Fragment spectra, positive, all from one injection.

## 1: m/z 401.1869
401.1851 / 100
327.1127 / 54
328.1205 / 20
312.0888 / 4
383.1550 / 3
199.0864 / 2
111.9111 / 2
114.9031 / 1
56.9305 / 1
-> Ranked ion formulas (unconfirmed): C25H25N2O3+, score 0.22. It comes off at 388 s.

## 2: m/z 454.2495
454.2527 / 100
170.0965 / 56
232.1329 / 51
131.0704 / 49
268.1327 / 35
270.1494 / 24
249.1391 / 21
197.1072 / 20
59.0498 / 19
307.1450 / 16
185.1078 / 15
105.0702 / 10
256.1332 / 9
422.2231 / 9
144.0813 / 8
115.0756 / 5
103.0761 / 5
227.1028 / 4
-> Mass differences fit CH4O to 422.2231. Fragments with one fitting formula: 170.0965 C12H12N+, 144.0813 C10H10N+, 131.0704 C6H11O3+, 115.0756 C6H11O2+, 105.0702 C8H9+. It comes off at 389 s.

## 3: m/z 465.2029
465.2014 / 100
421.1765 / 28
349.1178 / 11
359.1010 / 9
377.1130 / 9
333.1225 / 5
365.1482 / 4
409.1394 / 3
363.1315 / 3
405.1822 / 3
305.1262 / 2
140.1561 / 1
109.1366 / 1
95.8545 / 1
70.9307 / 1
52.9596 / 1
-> Tentative composition C26H29N2O6+. A better scan would help confirm this. It comes off at 390 s.
Fragment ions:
  m/z 465.2014 C26H29N2O6+ precursor
  m/z 421.1765 C24H25N2O5+ (loss of C2H4O)
  m/z 409.1394 C22H21N2O6+ (loss of C4H8)
  m/z 405.1822 C24H25N2O4+ (loss of C2H4O2)
  m/z 377.1130 C21H17N2O5+ (loss of C5H12O)
  m/z 349.1178 C20H17N2O4+ (loss of C6H12O2)

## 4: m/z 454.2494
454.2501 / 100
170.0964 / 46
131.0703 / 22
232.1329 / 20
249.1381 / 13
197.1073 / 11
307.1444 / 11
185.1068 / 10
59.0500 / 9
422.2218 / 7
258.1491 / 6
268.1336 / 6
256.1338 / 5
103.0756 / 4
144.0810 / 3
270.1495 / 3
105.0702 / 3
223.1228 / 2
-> Fragments with one fitting formula: 170.0964 C12H12N+, 144.0810 C10H10N+, 131.0703 C6H11O3+, 105.0702 C8H9+, 103.0756 C5H11O2+. It comes off at 390 s.

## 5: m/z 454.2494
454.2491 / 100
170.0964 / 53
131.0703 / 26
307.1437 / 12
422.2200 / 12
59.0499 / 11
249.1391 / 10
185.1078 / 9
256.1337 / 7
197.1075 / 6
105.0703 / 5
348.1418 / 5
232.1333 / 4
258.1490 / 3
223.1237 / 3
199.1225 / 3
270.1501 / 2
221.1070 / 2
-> Fragments with one fitting formula: 170.0964 C12H12N+, 131.0703 C6H11O3+, 105.0703 C8H9+. It comes off at 392 s.

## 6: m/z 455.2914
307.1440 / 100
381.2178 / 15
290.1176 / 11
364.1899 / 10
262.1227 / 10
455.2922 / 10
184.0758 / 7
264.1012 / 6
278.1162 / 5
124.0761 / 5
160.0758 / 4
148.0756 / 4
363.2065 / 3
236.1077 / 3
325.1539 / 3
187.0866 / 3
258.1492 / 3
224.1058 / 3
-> Tentative composition C27H39N2O4+. Some main peaks are unassigned, so the spectrum may be mixed. It comes off at 394 s.

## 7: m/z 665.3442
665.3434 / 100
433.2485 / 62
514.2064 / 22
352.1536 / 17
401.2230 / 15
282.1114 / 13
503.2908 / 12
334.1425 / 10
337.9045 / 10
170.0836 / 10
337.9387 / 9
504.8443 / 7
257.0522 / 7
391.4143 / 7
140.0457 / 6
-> Mass differences fit C6H10O5 to 503.2908. Fragments with one fitting formula: 140.0457 C5H6N3O2+. It comes off at 394 s.

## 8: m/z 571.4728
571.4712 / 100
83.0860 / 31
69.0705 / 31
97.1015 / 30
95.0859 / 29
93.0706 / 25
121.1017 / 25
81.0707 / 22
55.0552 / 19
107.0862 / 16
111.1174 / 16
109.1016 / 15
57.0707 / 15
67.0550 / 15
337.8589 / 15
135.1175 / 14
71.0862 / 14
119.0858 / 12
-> Tentative composition C37H63O4+. It comes off at 395 s.
Fragment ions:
  m/z 571.4712 C37H63O4+ precursor
  m/z 135.1175 C10H15+
  m/z 121.1017 C9H13+
  m/z 119.0858 C9H11+
  m/z 111.1174 C8H15+
  m/z 109.1016 C8H13+
  m/z 107.0862 C8H11+
  m/z 97.1015 C7H13+
  m/z 95.0859 C7H11+
  m/z 93.0706 C7H9+
  m/z 83.0860 C6H11+
  m/z 81.0707 C6H9+
  m/z 71.0862 C5H11+
  m/z 69.0705 C5H9+
  m/z 67.0550 C5H7+
  m/z 57.0707 C4H9+
  m/z 55.0552 C4H7+

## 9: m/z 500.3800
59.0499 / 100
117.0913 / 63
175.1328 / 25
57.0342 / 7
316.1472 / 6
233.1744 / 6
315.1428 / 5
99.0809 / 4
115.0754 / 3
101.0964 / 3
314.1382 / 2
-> Likely PPG (8), CC(O)COC(C)COC(C)COC(C)COC(C)COC(C)COC(C)COC(C)CO (C24H50O9, [M+NH4]+). Likely class: Organooxygen compounds. It comes off at 396 s.
Fragment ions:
  m/z 233.1744 C12H25O4+
  m/z 175.1328 C9H19O3+
  m/z 117.0913 C6H13O2+
  m/z 59.0499 C3H7O+
  m/z 57.0342 C3H5O+
Structure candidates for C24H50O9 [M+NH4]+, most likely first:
  0.72 PPG (8), CC(O)COC(C)COC(C)COC(C)COC(C)COC(C)COC(C)COC(C)CO
  0.06 CC(O)COC(C)COC(C)COC(C)COCC(C)OCC(C)OCC(C)OCC(C)O
  0.22 none of these

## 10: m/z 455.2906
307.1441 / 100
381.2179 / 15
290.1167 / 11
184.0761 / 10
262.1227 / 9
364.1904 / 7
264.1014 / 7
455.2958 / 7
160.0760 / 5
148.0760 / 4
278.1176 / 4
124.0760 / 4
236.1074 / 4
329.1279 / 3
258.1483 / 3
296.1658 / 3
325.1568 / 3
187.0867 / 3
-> Tentative composition C27H39N2O4+. Some main peaks are unassigned, so the spectrum may be mixed. It comes off at 396 s.

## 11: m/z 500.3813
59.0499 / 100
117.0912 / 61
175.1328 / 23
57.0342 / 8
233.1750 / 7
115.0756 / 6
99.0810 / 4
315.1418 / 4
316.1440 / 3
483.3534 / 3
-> Likely PPG (8), CC(O)COC(C)COC(C)COC(C)COC(C)COC(C)COC(C)COC(C)CO (C24H50O9, [M+NH4]+). Likely class: Organooxygen compounds. It comes off at 397 s.
Fragment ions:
  m/z 233.1750 C12H25O4+
  m/z 175.1328 C9H19O3+
  m/z 117.0912 C6H13O2+
  m/z 115.0756 C6H11O2+
  m/z 99.0810 C6H11O+
  m/z 59.0499 C3H7O+
  m/z 57.0342 C3H5O+
Structure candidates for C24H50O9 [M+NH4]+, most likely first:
  0.72 PPG (8), CC(O)COC(C)COC(C)COC(C)COC(C)COC(C)COC(C)COC(C)CO
  0.06 CC(O)COC(C)COC(C)COC(C)COCC(C)OCC(C)OCC(C)OCC(C)O
  0.22 none of these

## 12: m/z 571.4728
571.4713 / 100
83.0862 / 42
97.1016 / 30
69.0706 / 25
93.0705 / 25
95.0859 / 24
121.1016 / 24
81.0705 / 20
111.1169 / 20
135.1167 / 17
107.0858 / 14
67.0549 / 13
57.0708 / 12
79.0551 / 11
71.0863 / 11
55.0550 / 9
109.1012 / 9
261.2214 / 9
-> Tentative composition C37H63O4+. It comes off at 397 s.
Fragment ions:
  m/z 571.4713 C37H63O4+ precursor
  m/z 261.2214 C18H29O+
  m/z 135.1167 C10H15+
  m/z 121.1016 C9H13+
  m/z 111.1169 C8H15+
  m/z 109.1012 C8H13+
  m/z 107.0858 C8H11+
  m/z 97.1016 C7H13+
  m/z 95.0859 C7H11+
  m/z 93.0705 C7H9+
  m/z 83.0862 C6H11+
  m/z 81.0705 C6H9+
  m/z 79.0551 C6H7+
  m/z 71.0863 C5H11+
  m/z 69.0706 C5H9+
  m/z 67.0549 C5H7+
  m/z 57.0708 C4H9+
  m/z 55.0550 C4H7+

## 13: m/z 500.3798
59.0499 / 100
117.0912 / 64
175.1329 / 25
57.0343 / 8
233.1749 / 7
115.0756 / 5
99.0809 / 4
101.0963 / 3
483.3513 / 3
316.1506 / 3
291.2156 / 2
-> Likely PPG (8), CC(O)COC(C)COC(C)COC(C)COC(C)COC(C)COC(C)COC(C)CO (C24H50O9, [M+NH4]+). Likely class: Organooxygen compounds. It comes off at 398 s.
Fragment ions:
  m/z 233.1749 C12H25O4+
  m/z 175.1329 C9H19O3+
  m/z 117.0912 C6H13O2+
  m/z 115.0756 C6H11O2+
  m/z 59.0499 C3H7O+
  m/z 57.0343 C3H5O+
Structure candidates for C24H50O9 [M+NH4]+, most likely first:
  0.72 PPG (8), CC(O)COC(C)COC(C)COC(C)COC(C)COC(C)COC(C)COC(C)CO
  0.06 CC(O)COC(C)COC(C)COC(C)COCC(C)OCC(C)OCC(C)OCC(C)O
  0.22 none of these

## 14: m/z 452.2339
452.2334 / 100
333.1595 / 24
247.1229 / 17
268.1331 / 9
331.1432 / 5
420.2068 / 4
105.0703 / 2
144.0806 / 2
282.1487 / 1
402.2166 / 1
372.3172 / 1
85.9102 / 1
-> Mass differences fit CH4O to 420.2068. Fragments with one fitting formula: 144.0806 C10H10N+, 105.0703 C8H9+. It comes off at 399 s.

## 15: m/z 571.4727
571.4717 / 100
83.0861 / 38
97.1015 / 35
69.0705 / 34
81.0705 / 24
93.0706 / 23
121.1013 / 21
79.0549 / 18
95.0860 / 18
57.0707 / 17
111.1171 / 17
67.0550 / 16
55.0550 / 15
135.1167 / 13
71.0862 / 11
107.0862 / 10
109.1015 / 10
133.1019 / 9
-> Tentative composition C37H63O4+. It comes off at 399 s.
Fragment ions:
  m/z 571.4717 C37H63O4+ precursor
  m/z 135.1167 C10H15+
  m/z 133.1019 C10H13+
  m/z 121.1013 C9H13+
  m/z 111.1171 C8H15+
  m/z 109.1015 C8H13+
  m/z 107.0862 C8H11+
  m/z 97.1015 C7H13+
  m/z 95.0860 C7H11+
  m/z 93.0706 C7H9+
  m/z 83.0861 C6H11+
  m/z 81.0705 C6H9+
  m/z 79.0549 C6H7+
  m/z 71.0862 C5H11+
  m/z 69.0705 C5H9+
  m/z 67.0550 C5H7+
  m/z 57.0707 C4H9+
  m/z 55.0550 C4H7+

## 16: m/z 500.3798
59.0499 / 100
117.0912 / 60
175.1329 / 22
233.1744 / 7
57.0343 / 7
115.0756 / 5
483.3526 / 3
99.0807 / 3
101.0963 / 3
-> Likely PPG (8), CC(O)COC(C)COC(C)COC(C)COC(C)COC(C)COC(C)COC(C)CO (C24H50O9, [M+NH4]+). Likely class: Organooxygen compounds. It comes off at 399 s.
Fragment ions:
  m/z 233.1744 C12H25O4+
  m/z 175.1329 C9H19O3+
  m/z 117.0912 C6H13O2+
  m/z 115.0756 C6H11O2+
  m/z 59.0499 C3H7O+
  m/z 57.0343 C3H5O+
Structure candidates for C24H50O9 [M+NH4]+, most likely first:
  0.72 PPG (8), CC(O)COC(C)COC(C)COC(C)COC(C)COC(C)COC(C)COC(C)CO
  0.06 CC(O)COC(C)COC(C)COC(C)COCC(C)OCC(C)OCC(C)OCC(C)O
  0.22 none of these

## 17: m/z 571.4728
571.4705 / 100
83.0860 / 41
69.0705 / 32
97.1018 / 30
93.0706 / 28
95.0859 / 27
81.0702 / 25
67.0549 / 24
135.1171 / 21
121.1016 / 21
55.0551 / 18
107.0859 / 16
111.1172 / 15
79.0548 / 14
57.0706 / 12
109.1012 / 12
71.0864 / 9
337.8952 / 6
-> Tentative composition C37H63O4+. It comes off at 400 s.
Fragment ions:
  m/z 571.4705 C37H63O4+ precursor
  m/z 135.1171 C10H15+
  m/z 121.1016 C9H13+
  m/z 111.1172 C8H15+
  m/z 109.1012 C8H13+
  m/z 107.0859 C8H11+
  m/z 97.1018 C7H13+
  m/z 95.0859 C7H11+
  m/z 93.0706 C7H9+
  m/z 83.0860 C6H11+
  m/z 81.0702 C6H9+
  m/z 79.0548 C6H7+
  m/z 71.0864 C5H11+
  m/z 69.0705 C5H9+
  m/z 67.0549 C5H7+
  m/z 57.0706 C4H9+
  m/z 55.0551 C4H7+

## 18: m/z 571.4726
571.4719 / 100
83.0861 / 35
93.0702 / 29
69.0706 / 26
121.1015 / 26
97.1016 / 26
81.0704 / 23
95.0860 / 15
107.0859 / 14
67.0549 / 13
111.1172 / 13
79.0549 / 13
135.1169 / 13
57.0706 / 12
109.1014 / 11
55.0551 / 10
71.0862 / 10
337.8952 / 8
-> Tentative composition C37H63O4+. It comes off at 402 s.
Fragment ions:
  m/z 571.4719 C37H63O4+ precursor
  m/z 135.1169 C10H15+
  m/z 121.1015 C9H13+
  m/z 111.1172 C8H15+
  m/z 109.1014 C8H13+
  m/z 107.0859 C8H11+
  m/z 97.1016 C7H13+
  m/z 95.0860 C7H11+
  m/z 93.0702 C7H9+
  m/z 83.0861 C6H11+
  m/z 81.0704 C6H9+
  m/z 79.0549 C6H7+
  m/z 71.0862 C5H11+
  m/z 69.0706 C5H9+
  m/z 67.0549 C5H7+
  m/z 57.0706 C4H9+
  m/z 55.0551 C4H7+

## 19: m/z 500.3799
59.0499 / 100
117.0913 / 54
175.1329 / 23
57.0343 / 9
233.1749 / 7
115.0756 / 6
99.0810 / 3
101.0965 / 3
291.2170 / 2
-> Likely PPG (8), CC(O)COC(C)COC(C)COC(C)COC(C)COC(C)COC(C)COC(C)CO (C24H50O9, [M+NH4]+). Likely class: Organooxygen compounds. It comes off at 402 s.
Fragment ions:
  m/z 233.1749 C12H25O4+
  m/z 175.1329 C9H19O3+
  m/z 117.0913 C6H13O2+
  m/z 115.0756 C6H11O2+
  m/z 59.0499 C3H7O+
  m/z 57.0343 C3H5O+
Structure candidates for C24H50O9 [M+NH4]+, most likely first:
  0.72 PPG (8), CC(O)COC(C)COC(C)COC(C)COC(C)COC(C)COC(C)COC(C)CO
  0.06 CC(O)COC(C)COC(C)COC(C)COCC(C)OCC(C)OCC(C)OCC(C)O
  0.22 none of these

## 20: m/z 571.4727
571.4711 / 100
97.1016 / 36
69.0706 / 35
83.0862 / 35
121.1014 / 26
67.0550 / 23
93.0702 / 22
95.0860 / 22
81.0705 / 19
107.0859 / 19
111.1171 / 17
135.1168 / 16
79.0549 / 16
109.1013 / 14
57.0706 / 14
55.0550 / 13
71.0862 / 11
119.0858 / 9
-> Tentative composition C37H63O4+. It comes off at 403 s.
Fragment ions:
  m/z 571.4711 C37H63O4+ precursor
  m/z 135.1168 C10H15+
  m/z 121.1014 C9H13+
  m/z 119.0858 C9H11+
  m/z 111.1171 C8H15+
  m/z 109.1013 C8H13+
  m/z 107.0859 C8H11+
  m/z 97.1016 C7H13+
  m/z 95.0860 C7H11+
  m/z 93.0702 C7H9+
  m/z 83.0862 C6H11+
  m/z 81.0705 C6H9+
  m/z 79.0549 C6H7+
  m/z 71.0862 C5H11+
  m/z 69.0706 C5H9+
  m/z 67.0550 C5H7+
  m/z 57.0706 C4H9+
  m/z 55.0550 C4H7+

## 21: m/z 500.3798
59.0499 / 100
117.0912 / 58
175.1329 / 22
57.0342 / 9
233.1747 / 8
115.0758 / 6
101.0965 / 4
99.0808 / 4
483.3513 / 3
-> Likely PPG (8), CC(O)COC(C)COC(C)COC(C)COC(C)COC(C)COC(C)COC(C)CO (C24H50O9, [M+NH4]+). Likely class: Organooxygen compounds. It comes off at 403 s.
Fragment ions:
  m/z 233.1747 C12H25O4+
  m/z 175.1329 C9H19O3+
  m/z 117.0912 C6H13O2+
  m/z 115.0758 C6H11O2+
  m/z 59.0499 C3H7O+
  m/z 57.0342 C3H5O+
Structure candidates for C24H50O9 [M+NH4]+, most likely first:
  0.72 PPG (8), CC(O)COC(C)COC(C)COC(C)COC(C)COC(C)COC(C)COC(C)CO
  0.06 CC(O)COC(C)COC(C)COC(C)COCC(C)OCC(C)OCC(C)OCC(C)O
  0.22 none of these

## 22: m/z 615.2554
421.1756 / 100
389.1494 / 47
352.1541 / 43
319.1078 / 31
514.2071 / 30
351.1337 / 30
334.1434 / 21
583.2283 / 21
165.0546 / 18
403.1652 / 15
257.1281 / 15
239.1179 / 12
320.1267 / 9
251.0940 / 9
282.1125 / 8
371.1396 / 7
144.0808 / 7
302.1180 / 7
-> Tentative composition C27H45NaO12P+. This ion alone may not settle the call. It comes off at 403 s.
Fragment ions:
  m/z 583.2283 C26H41NaO11P+ (loss of CH4O)
  m/z 421.1756 C20H31NaO6P+ (loss of C7H14O6)
  m/z 403.1652 C20H29NaO5P+
  m/z 389.1494 C19H27NaO5P+
  m/z 351.1337 C16H25NaO5P+
  m/z 319.1078 C15H21NaO4P+
  m/z 257.1281 C11H23NaO3P+
  m/z 165.0546 C9H9O3+

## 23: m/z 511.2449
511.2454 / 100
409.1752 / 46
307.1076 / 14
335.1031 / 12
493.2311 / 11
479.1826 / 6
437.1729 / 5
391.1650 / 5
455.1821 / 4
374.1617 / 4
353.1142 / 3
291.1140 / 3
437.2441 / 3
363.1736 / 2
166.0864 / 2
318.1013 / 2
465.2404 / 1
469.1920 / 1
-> Tentative composition C28H35N2O7+. It comes off at 403 s.
Fragment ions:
  m/z 511.2454 C28H35N2O7+ precursor
  m/z 455.1821 C24H27N2O7+ (loss of C4H8)
  m/z 437.2441 C26H33N2O4+ (loss of C2H2O3)
  m/z 409.1752 C23H25N2O5+ (loss of C5H10O2)
  m/z 391.1650 C23H23N2O4+ (loss of C5H12O3)
  m/z 363.1736 C27H23O+ (loss of CH12N2O6)
  m/z 353.1142 C19H17N2O5+ (loss of C9H18O2)
  m/z 335.1031 C19H15N2O4+ (loss of C9H20O3)
  m/z 307.1076 C18H15N2O3+

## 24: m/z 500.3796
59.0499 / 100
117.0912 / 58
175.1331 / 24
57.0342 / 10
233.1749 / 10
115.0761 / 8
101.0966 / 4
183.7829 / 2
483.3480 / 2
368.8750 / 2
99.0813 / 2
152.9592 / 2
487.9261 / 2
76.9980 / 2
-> Likely PPG (8), CC(O)COC(C)COC(C)COC(C)COC(C)COC(C)COC(C)COC(C)CO (C24H50O9, [M+NH4]+). Likely class: Organooxygen compounds. It comes off at 405 s.
Fragment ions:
  m/z 233.1749 C12H25O4+
  m/z 175.1331 C9H19O3+
  m/z 117.0912 C6H13O2+
  m/z 115.0761 C6H11O2+
  m/z 101.0966 C6H13O+
  m/z 59.0499 C3H7O+
  m/z 57.0342 C3H5O+
Structure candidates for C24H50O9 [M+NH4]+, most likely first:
  0.72 PPG (8), CC(O)COC(C)COC(C)COC(C)COC(C)COC(C)COC(C)COC(C)CO
  0.06 CC(O)COC(C)COC(C)COC(C)COCC(C)OCC(C)OCC(C)OCC(C)O
  0.22 none of these

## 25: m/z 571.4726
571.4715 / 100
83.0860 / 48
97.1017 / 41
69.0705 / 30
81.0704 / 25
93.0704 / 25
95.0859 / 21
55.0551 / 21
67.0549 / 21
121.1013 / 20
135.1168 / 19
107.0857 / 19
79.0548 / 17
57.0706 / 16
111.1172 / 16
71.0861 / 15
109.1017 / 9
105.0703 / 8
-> Tentative composition C37H63O4+. It comes off at 406 s.
Fragment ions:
  m/z 571.4715 C37H63O4+ precursor
  m/z 135.1168 C10H15+
  m/z 121.1013 C9H13+
  m/z 111.1172 C8H15+
  m/z 109.1017 C8H13+
  m/z 107.0857 C8H11+
  m/z 105.0703 C8H9+
  m/z 97.1017 C7H13+
  m/z 95.0859 C7H11+
  m/z 93.0704 C7H9+
  m/z 83.0860 C6H11+
  m/z 81.0704 C6H9+
  m/z 79.0548 C6H7+
  m/z 71.0861 C5H11+
  m/z 69.0705 C5H9+
  m/z 67.0549 C5H7+
  m/z 57.0706 C4H9+
  m/z 55.0551 C4H7+

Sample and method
Organism: Phyla scaberrima
MS platform: Orbitrap Fusion
Material: leaf
Setting: botanical garden, adult live plants
Dataset: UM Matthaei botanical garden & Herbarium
